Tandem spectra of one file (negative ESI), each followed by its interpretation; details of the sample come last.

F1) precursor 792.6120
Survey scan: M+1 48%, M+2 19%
168.0400:35|255.2327:999 <C16H31O2->|256.2382:125|272.0232:21|283.2639:331 <C18H35O2->|290.9818:33|311.2920:37|386.9469:43|461.0048:25|476.3491:45 <C25H51NO5P->|494.3553:53|522.9879:40|715.0140:27|732.5909:37|774.7343:21
A weak lead: PC O-34:0, C42H86NO7P, [M+HCOO]-. (p = 0.64). Elutes at 15.0 min. CE 40.

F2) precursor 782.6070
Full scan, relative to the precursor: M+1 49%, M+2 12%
235.0072:33|304.2367:31|333.2773:46|334.2864:58|335.2950:999 <C22H39O2->|336.2942:238|337.3026:62|339.3235:63|354.9977:36|362.3136:68|464.3129:174 <C23H47NO6P->|506.9876:23|570.9974:22
A weak lead: PE O-40:3, C45H86NO7P, [M-H]-. (p = 0.57). Elutes at 14.8 min. CE 40.

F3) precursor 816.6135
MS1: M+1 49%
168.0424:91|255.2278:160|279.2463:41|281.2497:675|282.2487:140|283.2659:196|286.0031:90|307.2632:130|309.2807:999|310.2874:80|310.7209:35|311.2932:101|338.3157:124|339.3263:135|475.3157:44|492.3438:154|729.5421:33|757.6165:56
Best ion formula, uncertain: C45H87NO9P-. This scan alone may not settle the call. Elutes at 14.8 min. CE 40.

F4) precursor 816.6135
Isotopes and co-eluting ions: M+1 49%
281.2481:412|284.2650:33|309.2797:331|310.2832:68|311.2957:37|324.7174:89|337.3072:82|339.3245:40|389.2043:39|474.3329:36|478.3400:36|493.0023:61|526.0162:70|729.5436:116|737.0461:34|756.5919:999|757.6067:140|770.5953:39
Best ion formula, uncertain: C45H87NO9P-. Elutes at 14.8 min. CE 20.

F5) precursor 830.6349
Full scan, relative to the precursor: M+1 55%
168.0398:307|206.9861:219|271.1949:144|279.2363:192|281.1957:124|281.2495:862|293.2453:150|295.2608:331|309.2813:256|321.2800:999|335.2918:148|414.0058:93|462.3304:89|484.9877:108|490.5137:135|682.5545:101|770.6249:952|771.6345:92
Best ion formula, uncertain: C46H88NO11-. This scan alone may not settle the call. Elutes at 14.7 min. CE 40.

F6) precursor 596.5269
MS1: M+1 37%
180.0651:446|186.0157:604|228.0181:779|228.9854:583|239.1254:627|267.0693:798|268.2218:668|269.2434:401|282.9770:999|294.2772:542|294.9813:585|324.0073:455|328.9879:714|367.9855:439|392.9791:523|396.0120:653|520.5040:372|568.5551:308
Best ion formula, uncertain: C36H70NO5-. Some main peaks are unassigned, so the spectrum may be mixed. Elutes at 14.8 min. CE 40.

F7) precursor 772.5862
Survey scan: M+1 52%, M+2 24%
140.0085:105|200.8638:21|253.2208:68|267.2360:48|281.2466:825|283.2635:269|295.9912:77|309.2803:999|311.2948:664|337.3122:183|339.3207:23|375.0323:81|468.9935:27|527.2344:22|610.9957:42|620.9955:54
The ion is C43H83NO8P-. Elutes at 14.9 min. CE 40.

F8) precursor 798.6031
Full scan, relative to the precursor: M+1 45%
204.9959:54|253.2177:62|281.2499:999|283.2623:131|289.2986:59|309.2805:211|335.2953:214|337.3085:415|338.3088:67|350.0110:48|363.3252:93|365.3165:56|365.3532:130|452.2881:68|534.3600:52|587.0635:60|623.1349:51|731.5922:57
Best ion formula, uncertain: C45H85NO8P-. Another ion of the same compound would help confirm this. Elutes at 14.9 min. CE 40.

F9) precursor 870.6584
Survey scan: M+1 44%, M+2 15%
162.9973:20|225.0615:27|307.2633:51 <C20H35O2->|328.9758:41|334.2869:29|335.2943:999 <C22H39O2->|335.3626:30|336.3008:42|337.3132:27|361.3132:31|363.3283:46|464.3152:36|492.3429:80 <C25H51NO6P->|810.6458:59
A weak lead: PC O-40:3, C48H92NO7P, [M+HCOO]-. (p = 0.54). Elutes at 15.1 min. CE 40.

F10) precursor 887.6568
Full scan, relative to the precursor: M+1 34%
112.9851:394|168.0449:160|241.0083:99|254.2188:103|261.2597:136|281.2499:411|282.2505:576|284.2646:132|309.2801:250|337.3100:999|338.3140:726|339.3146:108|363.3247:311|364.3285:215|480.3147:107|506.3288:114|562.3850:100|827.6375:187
The ion is C49H93NO10P-. The selected precursor is its M+1 isotope peak. Elutes at 15.1 min. CE 40.

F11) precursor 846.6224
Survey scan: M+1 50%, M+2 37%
252.9870:106|254.8262:45|269.2499:104|281.2476:999 <C18H33O2->|282.2526:140|283.2665:104|295.1844:94|295.2635:608 <C19H35O2->|297.2442:68|297.2766:174|309.2786:64 <C20H37O2->|323.2964:47|337.3108:59 <C22H41O2->|402.9734:65|438.4979:46|463.9836:56|522.3533:80 <C26H53NO7P->|802.7739:75
A weak lead: PE 39:1, C44H86NO8P, [M+CH3COO]-. This scan alone may not settle the call. (p = 0.69). Elutes at 14.8 min. CE 40.

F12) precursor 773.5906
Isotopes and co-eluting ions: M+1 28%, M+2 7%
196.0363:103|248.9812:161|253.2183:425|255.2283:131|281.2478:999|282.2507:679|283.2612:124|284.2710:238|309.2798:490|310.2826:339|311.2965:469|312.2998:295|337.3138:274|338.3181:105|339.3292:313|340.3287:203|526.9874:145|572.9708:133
The ion is C43H83NO8P-. The selected precursor is its M+1 isotope peak. Elutes at 15.0 min. CE 40.

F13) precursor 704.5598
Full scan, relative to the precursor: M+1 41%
230.9939:34|236.9885:22|255.2327:999 <C16H31O2->|255.2790:26|256.2295:42|281.2481:40|283.2630:284 <C18H35O2->|290.9882:62|311.3005:40|403.9908:22|405.2775:82 <C21H42O5P->|478.9737:100|480.9839:81|503.2221:58|535.7856:49|660.6684:55
A weak lead: PE O-34:0, C39H80NO7P, [M-H]-. (p = 0.51). Elutes at 14.7 min. CE 40.

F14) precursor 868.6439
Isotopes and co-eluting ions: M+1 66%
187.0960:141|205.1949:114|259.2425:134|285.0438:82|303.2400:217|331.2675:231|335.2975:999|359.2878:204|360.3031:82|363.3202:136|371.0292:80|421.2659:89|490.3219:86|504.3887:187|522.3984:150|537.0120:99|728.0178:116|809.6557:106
Best ion formula, uncertain: C49H91NO9P-. This scan alone may not settle the call. Elutes at 14.9 min. CE 40.

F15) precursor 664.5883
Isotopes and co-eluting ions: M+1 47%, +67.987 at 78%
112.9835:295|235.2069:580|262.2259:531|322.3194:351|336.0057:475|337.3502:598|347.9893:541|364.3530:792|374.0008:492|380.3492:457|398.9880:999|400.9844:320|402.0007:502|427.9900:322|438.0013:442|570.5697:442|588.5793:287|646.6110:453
Best ion formula, uncertain: C41H78NO5-. Some main peaks are unassigned, so the spectrum may be mixed. Elutes at 14.9 min. CE 40.

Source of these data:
MS platform: Agilent 6560 Ion Mobility
Sample metadata: method: negative mode, DDA, reversed phase lipidomics; run type: pooled QC; material: Kidney; chromatography: Reversed phase; Thermo Hypersil GOLD aQ (100 x 2.1mm,1.9um)
Title: Hypertonic stress promotes intracellular lipid accumulation via glutamine anaplerosis
